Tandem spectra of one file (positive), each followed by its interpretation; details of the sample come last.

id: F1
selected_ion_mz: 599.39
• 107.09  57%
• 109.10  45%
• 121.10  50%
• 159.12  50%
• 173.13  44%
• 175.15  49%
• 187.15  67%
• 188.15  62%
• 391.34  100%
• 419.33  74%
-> Ion formula probably C36H55O7+. (p = 0.70). RT 207 s.
Candidates, with the chance of each: Kuguaglycoside C, C=C(C)C=CCC(C)C1CCC2(C)C3C(OC4OC(CO)C(O)C(O)C4O)C=C4C(CCC(O)C4(C)C)C3(C=O)CCC12C as [M+H-H2O]+: 0.08; Momordicoside L, CC(CC=CC(C)(C)O)C1CCC2(C)C3C(OC4OC(CO)C(O)C(O)C4O)C=C4C(CCC(O)C4(C)C)C3(C=O)CCC12C as [M+H-2H2O]+: 0.07; CC(C)=CC(O)CC(C)C1CCC2(C)C3C(OC4OC(CO)C(O)C(O)C4O)C=C4C(CCC(O)C4(C)C)C3(C=O)CCC12C as [M+H-2H2O]+: 0.04; Momordicine II, CC(C)=CC(CC(C)C1CCC2(C)C3C(O)C=C4C(CCC(O)C4(C)C)C3(C=O)CCC12C)OC1OC(CO)C(O)C(O)C1O as [M+H-2H2O]+: 0.03; none of these: 0.78

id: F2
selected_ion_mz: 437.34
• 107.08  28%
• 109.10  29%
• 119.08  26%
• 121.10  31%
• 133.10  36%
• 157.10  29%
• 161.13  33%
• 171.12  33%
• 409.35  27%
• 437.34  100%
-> Composition C30H45O2+; not identified further. (p = 0.99). RT 205 s.

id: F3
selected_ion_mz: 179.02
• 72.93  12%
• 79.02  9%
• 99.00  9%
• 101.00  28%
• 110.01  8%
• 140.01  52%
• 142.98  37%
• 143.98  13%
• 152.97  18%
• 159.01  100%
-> Ion formula probably C4H12NaO2S2+. This ion alone may not settle the call. RT 495 s.

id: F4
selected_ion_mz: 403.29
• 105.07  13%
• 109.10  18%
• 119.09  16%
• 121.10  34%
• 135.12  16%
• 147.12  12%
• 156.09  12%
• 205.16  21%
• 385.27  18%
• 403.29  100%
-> Ion formula probably C25H39O4+. (p = 0.82). RT 189 s.
Candidates for C25H38O4 [M+H]+, with the chance of each: terpestacin, CC1=CCC2(C)C(=O)C(=O)C(=C(C)CO)C2CCC(C)C(O)CCC(C)=CCC1: 0.14; none of these: 0.86

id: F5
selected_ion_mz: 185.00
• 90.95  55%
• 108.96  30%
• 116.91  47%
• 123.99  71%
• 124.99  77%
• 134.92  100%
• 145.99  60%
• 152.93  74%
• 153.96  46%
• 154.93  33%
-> Reads as inorganic or metal-containing ion. (p = 0.80). RT 42 s.

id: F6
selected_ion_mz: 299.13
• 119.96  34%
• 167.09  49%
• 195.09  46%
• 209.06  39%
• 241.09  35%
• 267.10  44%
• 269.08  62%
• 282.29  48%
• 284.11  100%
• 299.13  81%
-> Ion formula probably C18H19O4+. (p = 0.83). RT 221 s.

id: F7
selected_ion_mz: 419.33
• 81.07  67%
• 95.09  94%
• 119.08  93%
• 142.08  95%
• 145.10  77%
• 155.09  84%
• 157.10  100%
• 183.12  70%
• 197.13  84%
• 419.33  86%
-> Ion formula probably C30H43O+. This ion alone may not settle the call. (p = 0.88). RT 208 s.

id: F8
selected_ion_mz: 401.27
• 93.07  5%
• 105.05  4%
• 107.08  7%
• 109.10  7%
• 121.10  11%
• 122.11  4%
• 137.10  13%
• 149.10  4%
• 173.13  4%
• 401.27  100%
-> Ion formula probably C25H37O4+. (p = 0.88). RT 203 s.
Candidates for C25H36O4 [M+H]+, with the chance of each: CC(C(=O)O)C1CCC2(C)C3C(=O)C=C4C(CCC(=O)C4(C)C)C3(C)CCC12C: 0.18; none of these: 0.82

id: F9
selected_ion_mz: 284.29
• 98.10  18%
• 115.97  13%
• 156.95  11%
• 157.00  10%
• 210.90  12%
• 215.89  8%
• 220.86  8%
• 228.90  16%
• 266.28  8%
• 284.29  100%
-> Ion formula probably C18H38NO+. RT 320 s.

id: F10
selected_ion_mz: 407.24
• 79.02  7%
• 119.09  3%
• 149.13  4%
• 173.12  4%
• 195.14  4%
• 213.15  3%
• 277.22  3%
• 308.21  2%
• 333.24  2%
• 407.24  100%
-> Ion formula probably C23H35O6+. This scan alone may not settle the call. (p = 0.62). RT 192 s.
Candidates for C23H34O6 [M+H]+, with the chance of each: CC(CCO)C(=O)OC1CCC=C2C=CC(C)C(CCC3CC(O)CC(=O)O3)C21: 0.23; none of these: 0.77

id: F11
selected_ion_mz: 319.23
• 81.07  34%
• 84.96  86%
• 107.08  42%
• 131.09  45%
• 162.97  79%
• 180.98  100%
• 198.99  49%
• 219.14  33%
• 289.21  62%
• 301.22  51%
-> Composition C20H31O3+; not identified further. RT 213 s.

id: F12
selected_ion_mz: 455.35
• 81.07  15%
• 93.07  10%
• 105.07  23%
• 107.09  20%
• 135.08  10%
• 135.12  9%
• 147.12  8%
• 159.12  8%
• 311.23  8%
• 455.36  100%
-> [M+H-H2O]+ of C30H48O4, probably CC(C(O)C=CC(C)(C)O)C1CCC2(C)C3C(=O)C=C4C(CCC(O)C4(C)C)C3(C)CCC12C. Likely class: Steroids and steroid derivatives. (p = 0.74). RT 187 s.
Candidates for C30H48O4 [M+H-H2O]+, with the chance of each: CC(C(O)C=CC(C)(C)O)C1CCC2(C)C3C(=O)C=C4C(CCC(O)C4(C)C)C3(C)CCC12C: 0.74; none of these: 0.26

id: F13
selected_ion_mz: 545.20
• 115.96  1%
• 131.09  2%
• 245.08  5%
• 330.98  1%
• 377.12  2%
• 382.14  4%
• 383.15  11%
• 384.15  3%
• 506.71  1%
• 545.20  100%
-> Ion formula probably C26H34NaO11+. (p = 0.83). RT 136 s.

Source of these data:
Acquired on: Maxis II HD Bruker q-TOF
Preparation in this study: Pooled natural product standards from 96-well plates; single LC method for both polarities; Maxis II HD Bruker q-TOF, positive ESI, data-dependent MS/MS.
Run type: standard
Dataset: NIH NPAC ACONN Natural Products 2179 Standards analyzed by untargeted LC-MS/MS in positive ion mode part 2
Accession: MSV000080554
